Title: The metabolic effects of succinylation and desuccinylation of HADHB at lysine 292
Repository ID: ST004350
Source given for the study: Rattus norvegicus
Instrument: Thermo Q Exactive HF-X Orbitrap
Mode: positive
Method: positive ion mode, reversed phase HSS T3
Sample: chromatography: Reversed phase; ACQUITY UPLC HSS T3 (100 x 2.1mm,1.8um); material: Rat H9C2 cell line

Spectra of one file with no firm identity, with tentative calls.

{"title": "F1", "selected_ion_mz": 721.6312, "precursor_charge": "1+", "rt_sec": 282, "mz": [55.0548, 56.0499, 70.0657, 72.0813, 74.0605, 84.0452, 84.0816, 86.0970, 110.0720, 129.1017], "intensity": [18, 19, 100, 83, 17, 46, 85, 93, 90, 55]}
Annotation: By mass alone: 110.0720 C5H8N3+, 86.0970 C5H12N+, 84.0816 C5H10N+, 84.0452 C4H6NO+, 74.0605 C3H8NO+, 72.0813 C4H10N+, 70.0657 C4H8N+, 56.0499 C3H6N+, 55.0548 C4H7+. Often a marker: 110.0720 (histidine immonium), 86.0970 (leucine or isoleucine immonium), 84.0816 (lysine or pipecolate immonium); isomers are possible.

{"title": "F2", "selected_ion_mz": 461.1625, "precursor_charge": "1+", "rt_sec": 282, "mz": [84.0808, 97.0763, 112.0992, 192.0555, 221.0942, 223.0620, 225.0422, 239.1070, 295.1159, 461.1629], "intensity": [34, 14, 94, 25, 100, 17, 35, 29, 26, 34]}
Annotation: By mass alone: 97.0763 C5H9N2+, 84.0808 C5H10N+. Often a marker: 84.0808 (lysine or pipecolate immonium); isomers are possible.

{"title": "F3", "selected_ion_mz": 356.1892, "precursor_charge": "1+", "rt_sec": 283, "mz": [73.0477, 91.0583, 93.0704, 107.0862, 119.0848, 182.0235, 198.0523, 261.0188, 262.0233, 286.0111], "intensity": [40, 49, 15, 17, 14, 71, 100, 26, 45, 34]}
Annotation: By mass alone: 107.0862 C8H11+, 93.0704 C7H9+.

{"title": "F4", "selected_ion_mz": 462.2276, "precursor_charge": "1+", "rt_sec": 283, "mz": [76.0219, 81.0703, 84.0815, 95.0857, 112.0991, 116.0161, 162.0223, 212.1452, 221.0938, 315.1759], "intensity": [50, 47, 41, 45, 65, 34, 49, 33, 69, 100], "ion": ["C2H6NS+", "C6H9+", "C5H10N+", "C7H11+", "", "C4H6NOS+", "C5H8NO3S+", "C15H18N+", "C11H13N2O3+", "C15H27N2O3S+"]}
Annotation: Likely CCCCCCCCCC(=O)NC(CCC(=O)NC(CS)C(=O)NCC(=O)O)C(=O)O or a close isomer (C20H35N3O7S, [M+H]+). Class: Carboxylic acids and derivatives. This scan alone may not settle the call.

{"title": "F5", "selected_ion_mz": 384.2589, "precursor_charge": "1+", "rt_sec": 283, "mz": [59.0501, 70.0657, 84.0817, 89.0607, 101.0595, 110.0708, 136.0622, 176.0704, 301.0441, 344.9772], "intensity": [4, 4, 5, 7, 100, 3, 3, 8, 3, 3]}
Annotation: Tentative formulas, best first: C17H38NO8+ (53% of fragment height). If C17H38NO8+: fragment formulas: 176.0704 C10H10NO2+, 101.0595 C5H9O2+, 89.0607 C4H9O2+.

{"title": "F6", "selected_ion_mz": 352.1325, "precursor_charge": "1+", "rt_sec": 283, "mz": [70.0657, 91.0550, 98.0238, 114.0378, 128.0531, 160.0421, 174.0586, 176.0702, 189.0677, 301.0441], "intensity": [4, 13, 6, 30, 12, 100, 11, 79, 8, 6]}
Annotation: Likely Penicillin G, CC1(C)SC2C(NC(=O)Cc3ccccc3)C(=O)N2C1C(=O)O or a close isomer (C16H18N2O4S, [M+NH4]+).

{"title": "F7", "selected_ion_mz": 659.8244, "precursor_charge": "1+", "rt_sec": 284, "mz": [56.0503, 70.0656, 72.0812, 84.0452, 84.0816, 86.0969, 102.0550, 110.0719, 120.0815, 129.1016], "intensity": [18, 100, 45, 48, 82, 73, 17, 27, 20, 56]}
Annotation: By mass alone: 120.0815 C8H10N+, 110.0719 C5H8N3+, 102.0550 C4H8NO2+, 86.0969 C5H12N+, 84.0816 C5H10N+, 84.0452 C4H6NO+, 72.0812 C4H10N+, 70.0656 C4H8N+. Often a marker: 120.0815 (phenylalanine immonium), 110.0719 (histidine immonium), 86.0969 (leucine or isoleucine immonium); isomers are possible.

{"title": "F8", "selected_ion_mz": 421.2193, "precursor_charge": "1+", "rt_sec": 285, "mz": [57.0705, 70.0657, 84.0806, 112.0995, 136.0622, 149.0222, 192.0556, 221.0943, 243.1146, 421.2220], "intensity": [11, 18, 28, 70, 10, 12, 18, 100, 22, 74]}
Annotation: By mass alone: 136.0622 C5H6N5+, 84.0806 C5H10N+, 70.0657 C4H8N+, 57.0705 C4H9+. Often a marker: 84.0806 (lysine or pipecolate immonium), 70.0657 (proline immonium); isomers are possible.

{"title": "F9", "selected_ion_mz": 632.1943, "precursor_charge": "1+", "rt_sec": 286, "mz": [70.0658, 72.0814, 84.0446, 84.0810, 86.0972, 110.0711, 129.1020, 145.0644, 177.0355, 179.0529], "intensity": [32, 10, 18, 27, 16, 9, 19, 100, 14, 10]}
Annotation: By mass alone: 110.0711 C5H8N3+, 86.0972 C5H12N+, 84.0810 C5H10N+, 84.0446 C4H6NO+, 72.0814 C4H10N+, 70.0658 C4H8N+. Often a marker: 84.0810 (lysine or pipecolate immonium), 84.0446 (glutamate or glutamine fragment), 70.0658 (proline immonium); isomers are possible.

{"title": "F10", "selected_ion_mz": 357.0880, "precursor_charge": "1+", "rt_sec": 286, "mz": [73.0476, 91.0585, 93.0704, 105.0701, 119.0849, 132.0114, 133.1012, 182.0237, 198.0530, 287.0091], "intensity": [21, 27, 13, 18, 16, 11, 11, 75, 100, 13], "ion": ["", "C4H11S+", "C7H9+", "C8H9+", "", "C4H6NO2S+", "C10H13+", "", "C10H9NNaO2+", ""]}
Annotation: Tentatively Penicillin G, CC1(C)SC2C(NC(=O)Cc3ccccc3)C(=O)N2C1C(=O)O or a related isomer (C16H18N2O4S, [M+Na]+). Class: Peptidomimetics.
Ranked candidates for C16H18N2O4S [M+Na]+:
- Penicillin G, CC1(C)SC2C(NC(=O)Cc3ccccc3)C(=O)N2C1C(=O)O (0.58)
- Cc1ccc(C(=O)NC2C(=O)N3C2SC(C)(C)C3C(=O)O)cc1 (0.07)
- not listed (0.35)

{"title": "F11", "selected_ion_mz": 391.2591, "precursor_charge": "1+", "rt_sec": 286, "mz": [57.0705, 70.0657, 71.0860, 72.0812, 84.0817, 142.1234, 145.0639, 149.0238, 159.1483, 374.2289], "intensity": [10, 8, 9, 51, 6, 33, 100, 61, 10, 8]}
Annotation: By mass alone: 142.1234 C8H16NO+, 84.0817 C5H10N+, 72.0812 C4H10N+, 71.0860 C5H11+, 70.0657 C4H8N+, 57.0705 C4H9+.

{"title": "F12", "selected_ion_mz": 502.3587, "precursor_charge": "1+", "rt_sec": 287, "mz": [59.0496, 70.0658, 73.0477, 89.0598, 91.0582, 117.0916, 149.0458, 167.0546, 299.0625, 344.9772], "intensity": [100, 31, 28, 23, 24, 19, 28, 31, 45, 21], "ion": ["C3H7O+", "", "", "C4H9O2+", "", "C6H13O2+", "C5H9O5+", "", "", ""]}
Annotation: Best ion formula, uncertain: C23H52NO10+. The call may need more than this one scan.

{"title": "F13", "selected_ion_mz": 312.1231, "precursor_charge": "1+", "rt_sec": 287, "mz": [67.0549, 81.0704, 93.0700, 105.0342, 223.0979, 224.1067, 242.1152, 252.1020, 284.1292, 312.1235], "intensity": [5, 5, 5, 7, 8, 32, 10, 13, 30, 100], "ion": ["C5H7+", "C6H9+", "C7H9+", "C7H5O+", "C12H15O4+", "", "", "C16H14NO2+", "C17H18NO3+", "precursor"]}
Annotation: Best ion formula, uncertain: C18H18NO4+.

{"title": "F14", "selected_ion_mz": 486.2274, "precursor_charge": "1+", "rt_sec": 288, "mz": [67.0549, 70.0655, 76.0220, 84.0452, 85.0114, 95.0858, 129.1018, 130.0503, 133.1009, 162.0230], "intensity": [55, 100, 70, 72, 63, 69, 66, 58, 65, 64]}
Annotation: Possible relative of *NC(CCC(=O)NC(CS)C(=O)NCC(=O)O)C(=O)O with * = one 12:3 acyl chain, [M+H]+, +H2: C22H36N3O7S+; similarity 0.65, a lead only. By mass alone: 130.0503 C5H8NO3+, 95.0858 C7H11+, 84.0452 C4H6NO+, 70.0655 C4H8N+, 67.0549 C5H7+. Often a marker: 84.0452 (glutamate or glutamine fragment), 70.0655 (proline immonium); isomers are possible.

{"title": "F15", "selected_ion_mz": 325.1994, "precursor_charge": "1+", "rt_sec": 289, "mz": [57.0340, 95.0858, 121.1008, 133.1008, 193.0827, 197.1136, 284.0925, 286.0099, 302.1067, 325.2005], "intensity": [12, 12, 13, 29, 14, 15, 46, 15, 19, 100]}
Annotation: By mass alone: 95.0858 C7H11+, 57.0340 C3H5O+.

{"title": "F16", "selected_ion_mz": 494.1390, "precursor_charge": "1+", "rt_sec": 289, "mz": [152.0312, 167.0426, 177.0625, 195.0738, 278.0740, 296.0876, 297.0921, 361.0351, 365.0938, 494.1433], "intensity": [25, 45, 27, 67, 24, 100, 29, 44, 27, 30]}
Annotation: No confident match or formula.

{"title": "F17", "selected_ion_mz": 343.1148, "precursor_charge": "1+", "rt_sec": 289, "mz": [95.0859, 105.0698, 119.0862, 126.0227, 133.1009, 134.1038, 147.0805, 177.0323, 240.0867, 272.0937], "intensity": [3, 9, 4, 6, 100, 4, 12, 8, 3, 5], "ion": ["", "C8H9+", "C9H11+", "", "C10H13+", "", "C10H11O+", "C11H6NaO+", "", ""]}
Annotation: Best ion formula, uncertain: C17H20NaO6+.

{"title": "F18", "selected_ion_mz": 342.1367, "precursor_charge": "1+", "rt_sec": 289, "mz": [57.0705, 105.0698, 119.0862, 126.0228, 133.1009, 147.0805, 163.0997, 177.0319, 240.0867, 272.0934], "intensity": [5, 9, 13, 19, 100, 44, 3, 8, 3, 21], "ion": ["C4H9+", "C8H9+", "C9H11+", "C2H8NO3S+", "C10H13+", "C10H11O+", "", "", "", ""]}
Annotation: Best ion formula, uncertain: C16H24NO5S+.

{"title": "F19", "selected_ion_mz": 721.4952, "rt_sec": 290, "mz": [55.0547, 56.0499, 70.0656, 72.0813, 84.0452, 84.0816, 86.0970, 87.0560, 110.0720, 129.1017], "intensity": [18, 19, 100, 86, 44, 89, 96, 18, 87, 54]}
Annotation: By mass alone: 110.0720 C5H8N3+, 87.0560 C3H7N2O+, 86.0970 C5H12N+, 84.0816 C5H10N+, 84.0452 C4H6NO+, 72.0813 C4H10N+, 70.0656 C4H8N+, 56.0499 C3H6N+, 55.0547 C4H7+. Often a marker: 110.0720 (histidine immonium), 86.0970 (leucine or isoleucine immonium), 84.0816 (lysine or pipecolate immonium); isomers are possible.

{"title": "F20", "selected_ion_mz": 302.1959, "precursor_charge": "1+", "rt_sec": 290, "mz": [81.0706, 84.0446, 85.0292, 130.0503, 172.1687, 210.1835, 238.1816, 239.1831, 256.1895, 284.1869], "intensity": [10, 13, 9, 8, 7, 43, 100, 8, 9, 11], "ion": ["C6H9+", "C4H6NO+", "C4H5O2+", "C5H8NO3+", "", "", "C14H24NO2+", "", "", "C15H26NO4+"]}
Annotation: C15H28NO5+; most likely C15H27NO5 as [M+H]+. No structure assigned.

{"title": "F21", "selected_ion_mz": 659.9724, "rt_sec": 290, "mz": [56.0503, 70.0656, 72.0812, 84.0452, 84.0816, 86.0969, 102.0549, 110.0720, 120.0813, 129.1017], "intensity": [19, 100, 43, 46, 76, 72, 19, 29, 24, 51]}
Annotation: By mass alone: 120.0813 C8H10N+, 110.0720 C5H8N3+, 102.0549 C4H8NO2+, 86.0969 C5H12N+, 84.0816 C5H10N+, 84.0452 C4H6NO+, 72.0812 C4H10N+, 70.0656 C4H8N+, 56.0503 C3H6N+. Often a marker: 120.0813 (phenylalanine immonium), 110.0720 (histidine immonium), 86.0969 (leucine or isoleucine immonium); isomers are possible.

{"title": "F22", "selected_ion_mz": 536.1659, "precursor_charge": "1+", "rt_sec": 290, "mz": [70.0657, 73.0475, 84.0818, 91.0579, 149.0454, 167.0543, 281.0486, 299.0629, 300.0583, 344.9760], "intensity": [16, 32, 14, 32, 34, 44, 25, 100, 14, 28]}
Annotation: By mass alone: 149.0454 C5H9O5+, 70.0657 C4H8N+. Often a marker: 70.0657 (proline immonium); isomers are possible.

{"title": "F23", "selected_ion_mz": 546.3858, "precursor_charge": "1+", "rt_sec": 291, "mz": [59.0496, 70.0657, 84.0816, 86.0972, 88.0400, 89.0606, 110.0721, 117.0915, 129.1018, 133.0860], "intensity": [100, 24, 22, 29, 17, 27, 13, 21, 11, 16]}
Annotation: By mass alone: 133.0860 C6H13O3+, 117.0915 C6H13O2+, 110.0721 C5H8N3+, 89.0606 C4H9O2+, 88.0400 C3H6NO2+, 86.0972 C5H12N+, 84.0816 C5H10N+, 70.0657 C4H8N+, 59.0496 C3H7O+. Often a marker: 133.0860 (polyethylene glycol unit), 89.0606 (polyethylene glycol unit), 84.0816 (lysine or pipecolate immonium); isomers are possible.

{"title": "F24", "selected_ion_mz": 367.1321, "precursor_charge": "1+", "rt_sec": 291, "mz": [70.0657, 90.0551, 91.0550, 114.0378, 116.0713, 160.0421, 172.0428, 203.0802, 217.0635, 220.0429], "intensity": [23, 26, 23, 31, 13, 100, 8, 8, 48, 35], "ion": ["C4H8N+", "C3H8NO2+", "C7H7+", "C5H8NS+", "C5H10NO2+", "", "C7H10NO2S+", "", "", "C11H10NO2S+"]}
Annotation: The ion is C17H23N2O5S+. Class: Carboxylic acids and derivatives.

{"title": "F25", "selected_ion_mz": 389.1143, "precursor_charge": "1+", "rt_sec": 291, "mz": [70.0657, 84.0817, 93.0709, 110.0708, 121.1008, 136.0622, 230.0799, 301.0217, 311.1370, 389.1138], "intensity": [14, 15, 9, 7, 10, 9, 9, 15, 100, 16], "ion": ["C4H8N+", "C5H10N+", "C7H9+", "", "C9H13+", "", "C11H13NNaO3+", "", "C16H20N2NaO3+", "precursor"]}
Annotation: C17H22N2NaO5S+; most likely C17H22N2O5S as [M+Na]+. No structure assigned. Another ion of the same compound would help confirm this.

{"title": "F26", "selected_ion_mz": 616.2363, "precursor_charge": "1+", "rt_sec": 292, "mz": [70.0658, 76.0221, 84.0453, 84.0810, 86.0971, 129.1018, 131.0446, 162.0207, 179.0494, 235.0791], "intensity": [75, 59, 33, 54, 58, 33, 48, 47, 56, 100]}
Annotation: By mass alone: 86.0971 C5H12N+, 84.0810 C5H10N+, 84.0453 C4H6NO+, 70.0658 C4H8N+. Often a marker: 84.0810 (lysine or pipecolate immonium), 84.0453 (glutamate or glutamine fragment), 70.0658 (proline immonium); isomers are possible.

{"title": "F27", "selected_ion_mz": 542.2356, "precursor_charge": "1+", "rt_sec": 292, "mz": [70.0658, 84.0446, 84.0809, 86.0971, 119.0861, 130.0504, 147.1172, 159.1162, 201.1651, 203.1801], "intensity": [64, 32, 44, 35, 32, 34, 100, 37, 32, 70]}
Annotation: By mass alone: 147.1172 C11H15+, 130.0504 C5H8NO3+, 119.0861 C9H11+, 86.0971 C5H12N+, 84.0809 C5H10N+, 84.0446 C4H6NO+, 70.0658 C4H8N+. Often a marker: 84.0809 (lysine or pipecolate immonium), 84.0446 (glutamate or glutamine fragment), 70.0658 (proline immonium); isomers are possible.

{"title": "F28", "selected_ion_mz": 540.2372, "precursor_charge": "1+", "rt_sec": 292, "mz": [70.0658, 84.0811, 86.0974, 129.1017, 151.0741, 161.1325, 219.1206, 265.1246, 308.1680, 465.2094], "intensity": [100, 67, 58, 55, 75, 68, 57, 81, 74, 52], "ion": ["C4H8N+", "C5H10N+", "C5H12N+", "", "C7H9N3O+•", "C12H17+", "C14H19S+", "C13H19N3OS+•", "C17H26NO2S+", ""]}
Annotation: Likely Inunolide-Glutathione, CC1=CCC2C(CC(C)=CCC1)OC(=O)C2CSCC(NC(=O)CCC(N)C(=O)O)C(=O)NCC(=O)O or a close isomer (C25H37N3O8S, [M+H]+).
Ranked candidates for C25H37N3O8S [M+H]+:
- Inunolide-Glutathione, CC1=CCC2C(CC(C)=CCC1)OC(=O)C2CSCC(NC(=O)CCC(N)C(=O)O)C(=O)NCC(=O)O (0.27)
- C=C1CCCC2(C)CC3OC(=O)C(CSCC(NC(=O)CCC(N)C(=O)O)C(=O)NCC(=O)O)C3CC12 (0.27)
- not listed (0.46)

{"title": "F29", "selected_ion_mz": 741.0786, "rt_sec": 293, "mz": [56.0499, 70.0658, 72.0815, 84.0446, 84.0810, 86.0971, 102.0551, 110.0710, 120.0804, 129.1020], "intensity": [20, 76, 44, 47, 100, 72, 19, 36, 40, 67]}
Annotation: By mass alone: 102.0551 C4H8NO2+, 86.0971 C5H12N+, 84.0810 C5H10N+, 84.0446 C4H6NO+, 72.0815 C4H10N+, 70.0658 C4H8N+, 56.0499 C3H6N+. Often a marker: 86.0971 (leucine or isoleucine immonium), 84.0810 (lysine or pipecolate immonium), 84.0446 (glutamate or glutamine fragment); isomers are possible.

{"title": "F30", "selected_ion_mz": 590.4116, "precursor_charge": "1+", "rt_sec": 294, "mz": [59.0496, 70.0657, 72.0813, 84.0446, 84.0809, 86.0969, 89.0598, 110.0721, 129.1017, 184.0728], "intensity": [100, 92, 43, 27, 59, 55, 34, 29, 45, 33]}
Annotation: Tentative formulas, best first: C28H56N5O8+ (100% of fragment height). By mass alone: 110.0721 C5H8N3+, 89.0598 C4H9O2+, 86.0969 C5H12N+, 84.0809 C5H10N+, 84.0446 C4H6NO+, 72.0813 C4H10N+, 70.0657 C4H8N+, 59.0496 C3H7O+. Often a marker: 110.0721 (histidine immonium), 89.0598 (polyethylene glycol unit), 84.0809 (lysine or pipecolate immonium); isomers are possible.

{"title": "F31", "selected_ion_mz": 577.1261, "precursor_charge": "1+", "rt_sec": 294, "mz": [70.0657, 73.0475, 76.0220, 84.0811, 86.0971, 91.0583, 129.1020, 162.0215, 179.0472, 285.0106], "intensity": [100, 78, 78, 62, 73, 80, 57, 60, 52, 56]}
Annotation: By mass alone: 86.0971 C5H12N+, 84.0811 C5H10N+, 70.0657 C4H8N+. Often a marker: 84.0811 (lysine or pipecolate immonium), 70.0657 (proline immonium); isomers are possible.

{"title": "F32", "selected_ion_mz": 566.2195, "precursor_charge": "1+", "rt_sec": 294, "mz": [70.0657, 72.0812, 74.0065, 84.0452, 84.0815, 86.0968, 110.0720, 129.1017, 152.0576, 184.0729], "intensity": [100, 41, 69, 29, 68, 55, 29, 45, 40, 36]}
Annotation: By mass alone: 110.0720 C5H8N3+, 86.0968 C5H12N+, 84.0815 C5H10N+, 84.0452 C4H6NO+, 72.0812 C4H10N+, 70.0657 C4H8N+. Often a marker: 110.0720 (histidine immonium), 84.0815 (lysine or pipecolate immonium), 84.0452 (glutamate or glutamine fragment); isomers are possible.

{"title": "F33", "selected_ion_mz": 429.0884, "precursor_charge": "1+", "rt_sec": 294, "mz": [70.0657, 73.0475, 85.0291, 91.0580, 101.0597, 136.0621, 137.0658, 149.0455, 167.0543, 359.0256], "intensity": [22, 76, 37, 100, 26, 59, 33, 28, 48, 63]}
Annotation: By mass alone: 149.0455 C5H9O5+, 136.0621 C5H6N5+, 85.0291 C4H5O2+, 70.0657 C4H8N+. Often a marker: 136.0621 (protonated adenine), 70.0657 (proline immonium); isomers are possible.

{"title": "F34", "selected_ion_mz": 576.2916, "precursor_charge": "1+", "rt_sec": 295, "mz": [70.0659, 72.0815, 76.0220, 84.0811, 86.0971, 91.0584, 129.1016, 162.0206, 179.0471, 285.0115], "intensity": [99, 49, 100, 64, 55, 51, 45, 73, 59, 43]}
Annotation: By mass alone: 86.0971 C5H12N+, 84.0811 C5H10N+, 72.0815 C4H10N+, 70.0659 C4H8N+. Often a marker: 84.0811 (lysine or pipecolate immonium), 70.0659 (proline immonium); isomers are possible.
